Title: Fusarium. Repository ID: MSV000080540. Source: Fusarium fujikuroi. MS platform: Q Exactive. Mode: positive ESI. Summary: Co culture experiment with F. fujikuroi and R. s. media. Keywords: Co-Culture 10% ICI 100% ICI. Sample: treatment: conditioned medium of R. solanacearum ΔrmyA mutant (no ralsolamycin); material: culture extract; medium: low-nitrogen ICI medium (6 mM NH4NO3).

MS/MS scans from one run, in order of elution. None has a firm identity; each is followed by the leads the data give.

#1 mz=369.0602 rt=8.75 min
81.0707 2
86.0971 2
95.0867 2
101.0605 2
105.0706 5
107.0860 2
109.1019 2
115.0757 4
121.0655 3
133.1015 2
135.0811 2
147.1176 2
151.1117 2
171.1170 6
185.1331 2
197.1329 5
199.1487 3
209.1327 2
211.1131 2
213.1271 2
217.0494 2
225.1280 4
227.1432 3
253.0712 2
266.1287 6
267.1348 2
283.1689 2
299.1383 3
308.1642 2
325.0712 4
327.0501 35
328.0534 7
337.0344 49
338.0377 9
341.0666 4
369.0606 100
Ion C19H13O8+, likely [M+H]+ of C19H12O8; structure open. Confidence 0.83.

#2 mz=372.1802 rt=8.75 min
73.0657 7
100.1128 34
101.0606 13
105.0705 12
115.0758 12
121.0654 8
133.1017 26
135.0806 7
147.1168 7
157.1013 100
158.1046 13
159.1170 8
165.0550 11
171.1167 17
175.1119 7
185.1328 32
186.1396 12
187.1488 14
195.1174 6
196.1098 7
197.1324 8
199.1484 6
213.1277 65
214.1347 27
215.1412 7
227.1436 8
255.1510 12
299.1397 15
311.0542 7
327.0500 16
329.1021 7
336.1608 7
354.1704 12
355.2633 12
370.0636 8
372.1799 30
Ion C21H26NO5+, likely [M+H]+ of C21H25NO5; structure open. Confidence 0.78.

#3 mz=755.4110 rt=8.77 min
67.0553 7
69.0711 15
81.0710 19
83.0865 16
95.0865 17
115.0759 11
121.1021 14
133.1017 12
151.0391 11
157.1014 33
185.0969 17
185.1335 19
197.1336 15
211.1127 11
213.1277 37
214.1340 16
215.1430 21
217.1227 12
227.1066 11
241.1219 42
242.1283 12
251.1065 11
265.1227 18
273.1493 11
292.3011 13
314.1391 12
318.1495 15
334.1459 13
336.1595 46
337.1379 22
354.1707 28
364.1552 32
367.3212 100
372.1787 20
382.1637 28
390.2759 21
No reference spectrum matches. No confident formula. Small ions: 157.1014 C12H13+, 95.0865 C7H11+, 83.0865 C6H11+.

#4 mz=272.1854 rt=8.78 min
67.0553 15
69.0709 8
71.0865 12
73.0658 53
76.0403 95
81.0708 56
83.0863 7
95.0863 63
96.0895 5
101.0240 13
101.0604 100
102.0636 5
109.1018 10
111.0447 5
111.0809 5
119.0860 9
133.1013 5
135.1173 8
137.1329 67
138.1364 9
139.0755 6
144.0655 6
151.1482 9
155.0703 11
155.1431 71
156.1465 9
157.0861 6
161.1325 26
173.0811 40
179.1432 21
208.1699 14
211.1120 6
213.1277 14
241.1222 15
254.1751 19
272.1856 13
A weak lead: FA 12:1;O amide of glycine, C14H25NO4, [M+H]+. Confidence 0.64.

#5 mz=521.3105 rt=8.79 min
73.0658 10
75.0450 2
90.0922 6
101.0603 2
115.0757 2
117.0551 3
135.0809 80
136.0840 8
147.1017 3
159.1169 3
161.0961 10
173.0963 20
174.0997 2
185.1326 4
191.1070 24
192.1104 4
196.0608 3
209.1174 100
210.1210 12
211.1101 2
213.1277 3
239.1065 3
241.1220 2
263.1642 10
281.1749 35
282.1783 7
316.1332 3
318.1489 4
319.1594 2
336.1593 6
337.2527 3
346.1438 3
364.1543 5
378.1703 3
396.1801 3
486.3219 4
Ion C29H45O8+, likely [M+H]+ of C29H44O8; structure open. Class: Benzene and substituted derivatives. Confidence 0.87.

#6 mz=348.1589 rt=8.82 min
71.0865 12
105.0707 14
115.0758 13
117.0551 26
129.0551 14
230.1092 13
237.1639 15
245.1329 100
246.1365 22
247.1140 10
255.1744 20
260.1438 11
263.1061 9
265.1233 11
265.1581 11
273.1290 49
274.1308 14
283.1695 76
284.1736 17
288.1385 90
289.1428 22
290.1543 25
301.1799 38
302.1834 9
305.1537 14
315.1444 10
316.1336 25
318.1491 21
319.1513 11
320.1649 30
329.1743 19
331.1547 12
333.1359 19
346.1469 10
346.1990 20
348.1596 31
Best ion formula, uncertain: C22H22NO3+. Confidence 0.77.

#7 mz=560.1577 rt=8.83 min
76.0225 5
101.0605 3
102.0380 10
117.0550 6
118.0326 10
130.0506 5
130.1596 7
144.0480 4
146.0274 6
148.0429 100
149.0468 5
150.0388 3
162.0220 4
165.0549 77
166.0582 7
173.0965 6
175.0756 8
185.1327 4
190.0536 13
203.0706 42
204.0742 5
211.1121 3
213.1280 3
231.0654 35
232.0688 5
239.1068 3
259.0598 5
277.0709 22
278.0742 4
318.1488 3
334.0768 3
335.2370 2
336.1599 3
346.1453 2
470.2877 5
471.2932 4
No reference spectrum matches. Ranked ion formulas (unconfirmed): C27H30NO10S+ 0.25. Small ions: 130.1596 C8H20N+, 130.0506 C5H8NO3+, 117.0550 C5H9O3+.

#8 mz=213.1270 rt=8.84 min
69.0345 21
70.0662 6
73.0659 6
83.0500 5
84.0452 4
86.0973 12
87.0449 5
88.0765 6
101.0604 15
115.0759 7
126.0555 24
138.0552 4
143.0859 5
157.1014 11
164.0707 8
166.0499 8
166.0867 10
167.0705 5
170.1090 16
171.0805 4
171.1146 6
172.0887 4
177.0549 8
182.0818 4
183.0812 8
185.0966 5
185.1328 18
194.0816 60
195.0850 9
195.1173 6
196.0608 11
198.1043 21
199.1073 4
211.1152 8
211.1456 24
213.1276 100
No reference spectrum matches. No confident formula. Neutral losses: CO to 185.1328. Small ions: 157.1014 C12H13+, 143.0859 C11H11+, 83.0500 C5H7O+.

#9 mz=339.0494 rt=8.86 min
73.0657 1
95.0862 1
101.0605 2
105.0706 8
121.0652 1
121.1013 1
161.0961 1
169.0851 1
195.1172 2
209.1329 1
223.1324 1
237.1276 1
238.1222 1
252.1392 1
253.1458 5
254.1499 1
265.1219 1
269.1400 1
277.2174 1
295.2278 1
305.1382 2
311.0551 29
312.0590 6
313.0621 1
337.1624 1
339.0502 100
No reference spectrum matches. Ranked ion formulas (unconfirmed): C18H11O7+ 0.24. Neutral losses: CO to 311.0551. Small ions: 105.0706 C8H9+, 101.0605 C5H9O2+.

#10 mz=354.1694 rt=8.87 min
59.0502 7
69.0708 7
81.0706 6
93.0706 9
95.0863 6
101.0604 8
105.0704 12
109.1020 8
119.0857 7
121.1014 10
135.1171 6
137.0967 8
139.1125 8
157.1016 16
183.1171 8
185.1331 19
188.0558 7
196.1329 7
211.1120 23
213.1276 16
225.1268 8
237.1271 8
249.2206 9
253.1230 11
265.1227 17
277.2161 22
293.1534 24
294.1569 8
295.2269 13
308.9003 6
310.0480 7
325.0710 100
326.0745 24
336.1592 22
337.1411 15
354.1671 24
Best ion formula, uncertain: C21H24NO4+.

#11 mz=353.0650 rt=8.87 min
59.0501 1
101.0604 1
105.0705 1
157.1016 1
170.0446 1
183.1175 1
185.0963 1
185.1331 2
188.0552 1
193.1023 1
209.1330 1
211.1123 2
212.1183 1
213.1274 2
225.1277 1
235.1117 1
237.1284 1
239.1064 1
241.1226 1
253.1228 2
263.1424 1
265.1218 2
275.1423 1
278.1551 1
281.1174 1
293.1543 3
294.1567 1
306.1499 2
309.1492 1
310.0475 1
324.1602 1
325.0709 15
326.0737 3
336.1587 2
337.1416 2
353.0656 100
Best ion formula, uncertain: C19H13O7+.

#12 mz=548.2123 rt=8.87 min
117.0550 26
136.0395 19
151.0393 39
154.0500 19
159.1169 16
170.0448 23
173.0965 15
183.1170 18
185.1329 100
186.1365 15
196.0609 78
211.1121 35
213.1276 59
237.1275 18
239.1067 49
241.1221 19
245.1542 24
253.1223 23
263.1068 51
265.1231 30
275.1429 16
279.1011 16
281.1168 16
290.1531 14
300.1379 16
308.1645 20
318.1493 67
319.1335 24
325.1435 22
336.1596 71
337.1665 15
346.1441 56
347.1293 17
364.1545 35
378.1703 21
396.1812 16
Ion C27H34NO11+, likely [M+H]+ of C27H33NO11; structure open. Confidence 0.87.

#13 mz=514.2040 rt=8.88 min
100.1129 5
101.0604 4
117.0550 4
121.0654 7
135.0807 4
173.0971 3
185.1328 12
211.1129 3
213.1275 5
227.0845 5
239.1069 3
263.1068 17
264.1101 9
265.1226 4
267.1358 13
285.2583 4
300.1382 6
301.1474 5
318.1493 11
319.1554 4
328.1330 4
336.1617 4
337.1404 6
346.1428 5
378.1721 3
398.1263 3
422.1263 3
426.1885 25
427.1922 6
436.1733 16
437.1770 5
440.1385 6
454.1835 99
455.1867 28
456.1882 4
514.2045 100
Ion C25H33NNaO9+, likely [M+Na]+ of C25H33NO9; structure open. Confidence 0.78.

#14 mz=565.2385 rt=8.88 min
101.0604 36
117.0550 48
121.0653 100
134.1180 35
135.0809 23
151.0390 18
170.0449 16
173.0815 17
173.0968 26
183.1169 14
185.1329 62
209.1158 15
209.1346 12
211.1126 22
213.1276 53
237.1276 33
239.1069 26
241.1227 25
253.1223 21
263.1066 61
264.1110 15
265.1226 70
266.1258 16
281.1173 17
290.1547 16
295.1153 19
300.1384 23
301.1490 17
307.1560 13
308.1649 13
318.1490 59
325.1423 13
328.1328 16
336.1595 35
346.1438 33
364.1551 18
Best ion formula, uncertain: C27H37N2O11+. Another ion of the same compound would help confirm this. Confidence 0.84.

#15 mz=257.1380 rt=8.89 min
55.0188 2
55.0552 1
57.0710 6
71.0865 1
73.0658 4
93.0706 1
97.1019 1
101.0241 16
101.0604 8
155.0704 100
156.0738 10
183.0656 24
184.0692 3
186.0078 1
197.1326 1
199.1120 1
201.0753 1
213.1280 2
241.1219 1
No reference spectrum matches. Ranked ion formulas (unconfirmed): C13H21O5+ 0.78. The first would be C13H20O5 as [M+H]+. Small ions: 101.0604 C5H9O2+, 101.0241 C4H5O3+.

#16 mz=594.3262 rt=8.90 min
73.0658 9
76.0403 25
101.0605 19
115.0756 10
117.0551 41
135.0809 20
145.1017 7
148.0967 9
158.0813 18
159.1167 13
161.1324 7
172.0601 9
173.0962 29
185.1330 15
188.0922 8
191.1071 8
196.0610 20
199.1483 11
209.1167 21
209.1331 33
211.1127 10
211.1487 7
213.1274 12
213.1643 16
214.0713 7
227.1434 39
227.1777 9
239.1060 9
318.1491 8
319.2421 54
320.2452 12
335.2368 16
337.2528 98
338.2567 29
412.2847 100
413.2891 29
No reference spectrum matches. No confident formula. Small ions: 135.0809 C9H11O+, 117.0551 C5H9O3+, 76.0403 C2H6NO2+.
